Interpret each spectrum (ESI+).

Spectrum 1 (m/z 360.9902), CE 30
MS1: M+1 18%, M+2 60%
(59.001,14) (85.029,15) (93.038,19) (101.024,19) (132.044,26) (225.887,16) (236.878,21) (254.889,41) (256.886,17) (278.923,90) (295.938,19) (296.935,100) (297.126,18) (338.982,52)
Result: Likely inorganic or metal-containing ion. tR 21.6 min.

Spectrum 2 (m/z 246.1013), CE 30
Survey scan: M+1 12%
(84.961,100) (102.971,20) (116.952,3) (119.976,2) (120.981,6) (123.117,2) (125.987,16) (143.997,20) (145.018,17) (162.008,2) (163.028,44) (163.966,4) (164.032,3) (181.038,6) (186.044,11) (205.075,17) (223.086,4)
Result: Probably not a sample metabolite as such: calcium adduct ion, CaC9H20NO4+. tR 21.6 min.

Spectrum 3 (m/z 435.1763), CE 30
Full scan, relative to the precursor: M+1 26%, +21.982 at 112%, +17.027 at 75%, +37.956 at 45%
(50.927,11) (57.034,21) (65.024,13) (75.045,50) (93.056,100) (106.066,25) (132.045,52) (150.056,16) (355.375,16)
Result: Ion formula probably C21H27N2O8+. tR 21.7 min.
Chance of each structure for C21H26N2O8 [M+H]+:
  O=C(Nc1ccc(Cc2ccc(NC(=O)OCC(O)CO)cc2)cc1)OCC(O)CO (in silico): 0.18
  something else: 0.82
Peak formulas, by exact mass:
  57.034 C3H5O+
  65.024 CH5O3+
  75.045 C3H7O2+
  93.056 C3H9O3+
  106.066 C7H8N+
  132.045 C8H6NO+
  150.056 C8H8NO2+

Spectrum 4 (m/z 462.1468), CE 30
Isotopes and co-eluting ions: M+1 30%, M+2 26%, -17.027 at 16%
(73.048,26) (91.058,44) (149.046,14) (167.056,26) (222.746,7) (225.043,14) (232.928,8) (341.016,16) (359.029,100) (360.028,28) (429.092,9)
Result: Likely siloxane background ion. tR 21.7 min.

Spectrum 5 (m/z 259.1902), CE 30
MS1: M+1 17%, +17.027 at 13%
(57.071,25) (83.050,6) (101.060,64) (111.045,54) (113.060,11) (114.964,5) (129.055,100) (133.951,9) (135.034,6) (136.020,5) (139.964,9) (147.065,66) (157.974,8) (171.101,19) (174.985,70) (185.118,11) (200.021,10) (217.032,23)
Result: [M+H]+ of C14H26O4; best candidate, uncertain: dibutyladipate, CCCCOC(=O)CCCCC(=O)OCCCC. tR 21.8 min.
Chance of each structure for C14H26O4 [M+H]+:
  dibutyladipate, CCCCOC(=O)CCCCC(=O)OCCCC: 0.55
  Diisobutyl adipate, CC(C)COC(=O)CCCCC(=O)OCC(C)C: 0.19
  something else: 0.26
Peak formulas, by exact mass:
  57.071 C4H9+
  83.050 C5H7O+
  101.060 C5H9O2+
  111.045 C6H7O2+
  113.060 C6H9O2+
  129.055 C6H9O3+
  147.065 C6H11O4+
  171.101 C9H15O3+
  185.118 C10H17O3+

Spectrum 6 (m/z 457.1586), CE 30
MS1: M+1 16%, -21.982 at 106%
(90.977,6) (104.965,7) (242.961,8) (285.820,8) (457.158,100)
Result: Ion formula probably C21H26N2NaO8+. Another ion of the same compound would help confirm this. tR 21.8 min.

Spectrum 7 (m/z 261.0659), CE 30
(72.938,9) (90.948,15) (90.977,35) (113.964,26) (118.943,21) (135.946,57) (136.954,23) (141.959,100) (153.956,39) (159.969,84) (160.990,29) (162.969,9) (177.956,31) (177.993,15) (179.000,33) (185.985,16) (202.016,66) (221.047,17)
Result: Probably not a sample metabolite as such: iron adduct ion, FeC9H19NO4+. tR 21.8 min.

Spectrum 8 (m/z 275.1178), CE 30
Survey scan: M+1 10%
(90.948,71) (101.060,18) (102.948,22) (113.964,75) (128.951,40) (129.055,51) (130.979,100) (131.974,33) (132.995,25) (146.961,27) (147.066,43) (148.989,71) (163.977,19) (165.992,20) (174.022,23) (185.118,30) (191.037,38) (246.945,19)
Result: Probably not a sample metabolite as such: iron adduct ion, FeC11H25NO3+. tR 21.8 min.

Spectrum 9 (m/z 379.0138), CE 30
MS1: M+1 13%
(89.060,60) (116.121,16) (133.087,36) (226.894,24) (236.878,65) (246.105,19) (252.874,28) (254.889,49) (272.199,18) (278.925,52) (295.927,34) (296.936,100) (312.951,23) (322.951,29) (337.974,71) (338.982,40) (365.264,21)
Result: Likely inorganic or metal-containing ion. tR 21.9 min.

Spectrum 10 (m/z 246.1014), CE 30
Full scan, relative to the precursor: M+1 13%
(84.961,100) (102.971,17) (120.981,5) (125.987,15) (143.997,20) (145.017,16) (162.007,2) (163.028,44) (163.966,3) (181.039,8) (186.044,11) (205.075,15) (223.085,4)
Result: Probably not a sample metabolite as such: calcium adduct ion, CaC9H20NO4+. tR 21.9 min.

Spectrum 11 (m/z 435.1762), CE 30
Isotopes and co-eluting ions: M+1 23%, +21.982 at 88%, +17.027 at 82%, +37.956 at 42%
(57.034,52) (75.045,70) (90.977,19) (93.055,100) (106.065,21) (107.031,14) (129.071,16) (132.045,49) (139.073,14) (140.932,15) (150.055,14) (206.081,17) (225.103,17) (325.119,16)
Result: Ion formula probably C21H27N2O8+. tR 22.0 min.
Chance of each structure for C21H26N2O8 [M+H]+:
  O=C(Nc1ccc(Cc2ccc(NC(=O)OCC(O)CO)cc2)cc1)OCC(O)CO (in silico): 0.18
  something else: 0.82
Peak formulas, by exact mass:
  57.034 C3H5O+
  75.045 C3H7O2+
  93.055 C3H9O3+
  106.065 C7H8N+
  129.071 C10H9+
  132.045 C8H6NO+
  150.055 C8H8NO2+
  206.081 C11H12NO3+
  225.103 C14H13N2O+
  325.119 C18H17N2O4+

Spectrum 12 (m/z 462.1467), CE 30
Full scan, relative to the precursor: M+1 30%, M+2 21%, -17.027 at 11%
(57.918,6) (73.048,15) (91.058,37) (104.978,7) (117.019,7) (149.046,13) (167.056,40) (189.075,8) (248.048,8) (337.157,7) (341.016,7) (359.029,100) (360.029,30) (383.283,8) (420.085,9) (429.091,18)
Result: Likely siloxane background ion. tR 22.0 min.

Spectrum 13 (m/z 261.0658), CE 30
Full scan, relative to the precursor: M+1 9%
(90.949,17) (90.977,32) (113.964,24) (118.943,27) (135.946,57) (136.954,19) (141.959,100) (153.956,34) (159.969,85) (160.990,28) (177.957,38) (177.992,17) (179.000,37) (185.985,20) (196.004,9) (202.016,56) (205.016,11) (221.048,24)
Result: Probably not a sample metabolite as such: iron adduct ion, FeC9H19NO4+. tR 22.1 min.

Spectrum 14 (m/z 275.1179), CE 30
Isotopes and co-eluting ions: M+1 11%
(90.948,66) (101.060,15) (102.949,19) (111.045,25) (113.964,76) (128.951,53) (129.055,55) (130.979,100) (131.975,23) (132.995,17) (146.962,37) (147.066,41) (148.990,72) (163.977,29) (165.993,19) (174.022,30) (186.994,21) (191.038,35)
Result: Probably not a sample metabolite as such: iron adduct ion, FeC11H25NO3+. tR 22.1 min.

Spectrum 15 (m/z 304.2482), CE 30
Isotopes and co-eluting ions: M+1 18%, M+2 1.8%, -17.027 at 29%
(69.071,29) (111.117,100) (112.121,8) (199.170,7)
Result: [M+NH4]+ of C16H30O4, probably 2,2,4-Trimethyl-1,3-pentadienol diisobutyrate, CC(C)C(=O)OCC(C)(C)C(OC(=O)C(C)C)C(C)C. Likely class: Carboxylic acids and derivatives. tR 22.1 min.
Chance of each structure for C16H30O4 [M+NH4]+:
  2,2,4-Trimethyl-1,3-pentadienol diisobutyrate, CC(C)C(=O)OCC(C)(C)C(OC(=O)C(C)C)C(C)C: 0.87
  (3-butanoyloxy-2,2,4-trimethylpentyl) butanoate, CCCC(=O)OCC(C)(C)C(OC(=O)CCC)C(C)C: 0.04
  something else: 0.09
Peak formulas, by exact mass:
  69.071 C5H9+
  111.117 C8H15+
  199.170 C12H23O2+

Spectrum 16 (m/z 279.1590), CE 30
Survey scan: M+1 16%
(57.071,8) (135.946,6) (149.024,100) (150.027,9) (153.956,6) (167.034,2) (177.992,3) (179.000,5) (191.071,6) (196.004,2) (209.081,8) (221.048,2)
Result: C16H23O4+; most likely C16H22O4 as [M+H]+. No structure assigned. Likely class: Benzene and substituted derivatives. This scan alone may not settle the call. tR 22.2 min.
Chance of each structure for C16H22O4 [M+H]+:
  Dibutyl phthalate, CCCCOC(=O)c1ccccc1C(=O)OCCCC: 0.08
  Octyl hydrogen phthalate, CCCCCCCCOC(=O)c1ccccc1C(=O)O: 0.05
  Diisobutyl phthalate, CC(C)COC(=O)c1ccccc1C(=O)OCC(C)C: 0.04
  something else: 0.83
Peak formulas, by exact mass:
  57.071 C4H9+
  149.024 C8H5O3+
  191.071 C11H11O3+
  209.081 C11H13O4+

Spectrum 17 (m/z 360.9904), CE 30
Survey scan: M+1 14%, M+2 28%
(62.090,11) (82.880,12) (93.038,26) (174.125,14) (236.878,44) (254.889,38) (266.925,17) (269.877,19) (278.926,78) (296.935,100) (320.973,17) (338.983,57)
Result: Likely inorganic or metal-containing ion. tR 22.3 min.

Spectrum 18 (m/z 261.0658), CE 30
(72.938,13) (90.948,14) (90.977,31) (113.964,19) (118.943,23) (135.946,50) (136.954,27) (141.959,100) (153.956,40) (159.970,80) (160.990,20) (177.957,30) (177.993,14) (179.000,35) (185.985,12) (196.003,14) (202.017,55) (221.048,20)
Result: Probably not a sample metabolite as such: iron adduct ion, FeC9H19NO4+. tR 22.4 min.

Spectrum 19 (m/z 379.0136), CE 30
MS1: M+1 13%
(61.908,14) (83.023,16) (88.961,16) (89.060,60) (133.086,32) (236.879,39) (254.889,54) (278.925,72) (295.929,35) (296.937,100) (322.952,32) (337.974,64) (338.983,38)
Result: Likely inorganic or metal-containing ion. tR 22.5 min.

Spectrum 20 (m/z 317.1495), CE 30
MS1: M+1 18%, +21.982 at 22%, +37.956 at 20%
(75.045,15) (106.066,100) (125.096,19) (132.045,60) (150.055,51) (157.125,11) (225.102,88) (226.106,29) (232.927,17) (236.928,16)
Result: Ion formula probably C17H21N2O4+. This scan alone may not settle the call. tR 22.5 min.
Chance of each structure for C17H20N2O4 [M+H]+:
  Nc1ccc(Cc2ccc(NC(=O)OCC(O)CO)cc2)cc1 (in silico): 0.13
  something else: 0.87
Peak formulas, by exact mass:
  75.045 C3H7O2+
  106.066 C7H8N+
  125.096 C8H13O+
  132.045 C8H6NO+
  150.055 C8H8NO2+
  225.102 C14H13N2O+

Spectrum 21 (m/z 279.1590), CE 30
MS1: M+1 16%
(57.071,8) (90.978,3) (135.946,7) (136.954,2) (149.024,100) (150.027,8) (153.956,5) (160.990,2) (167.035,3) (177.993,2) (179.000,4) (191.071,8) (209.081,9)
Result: C16H23O4+; most likely C16H22O4 as [M+H]+. No structure assigned. Likely class: Benzene and substituted derivatives. This scan alone may not settle the call. tR 22.5 min.
Chance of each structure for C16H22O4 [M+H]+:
  Dibutyl phthalate, CCCCOC(=O)c1ccccc1C(=O)OCCCC: 0.30
  Diisobutyl phthalate, CC(C)COC(=O)c1ccccc1C(=O)OCC(C)C: 0.08
  something else: 0.62
Peak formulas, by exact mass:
  57.071 C4H9+
  149.024 C8H5O3+
  191.071 C11H11O3+
  209.081 C11H13O4+

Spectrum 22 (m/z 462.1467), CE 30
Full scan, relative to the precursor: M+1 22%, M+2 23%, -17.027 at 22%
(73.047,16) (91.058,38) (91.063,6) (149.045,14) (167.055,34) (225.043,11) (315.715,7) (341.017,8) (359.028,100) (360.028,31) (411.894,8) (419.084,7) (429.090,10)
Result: Likely siloxane background ion. tR 22.5 min.

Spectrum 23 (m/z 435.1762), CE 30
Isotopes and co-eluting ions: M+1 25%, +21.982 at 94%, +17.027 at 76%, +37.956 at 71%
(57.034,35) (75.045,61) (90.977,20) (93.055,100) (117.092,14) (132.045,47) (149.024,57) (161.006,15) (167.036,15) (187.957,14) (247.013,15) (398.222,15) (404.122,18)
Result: Ion formula probably C21H27N2O8+. Another ion of the same compound would help confirm this. tR 22.5 min.
Peak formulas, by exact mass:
  57.034 C3H5O+
  75.045 C3H7O2+
  93.055 C3H9O3+
  117.092 C6H13O2+
  132.045 C8H6NO+
  149.024 C8H5O3+

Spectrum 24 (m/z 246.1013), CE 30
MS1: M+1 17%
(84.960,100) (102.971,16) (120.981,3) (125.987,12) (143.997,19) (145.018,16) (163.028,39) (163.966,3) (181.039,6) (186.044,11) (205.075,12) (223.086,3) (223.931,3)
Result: Probably not a sample metabolite as such: calcium adduct ion, CaC9H20NO4+. tR 22.6 min.

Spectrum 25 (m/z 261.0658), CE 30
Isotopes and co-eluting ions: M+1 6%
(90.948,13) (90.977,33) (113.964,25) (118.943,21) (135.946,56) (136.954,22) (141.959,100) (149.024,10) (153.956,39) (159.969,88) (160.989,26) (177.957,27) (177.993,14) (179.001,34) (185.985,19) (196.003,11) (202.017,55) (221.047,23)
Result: Probably not a sample metabolite as such: iron adduct ion, FeC9H19NO4+. tR 22.6 min.

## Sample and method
Species named by the depositors: Reticulitermes speratus
Acquired on: Q Exactive
Sample: organism: Reticulitermes speratus; tissue: Secondary queen midgut content; sex: female; isolate: SQMC_MT552
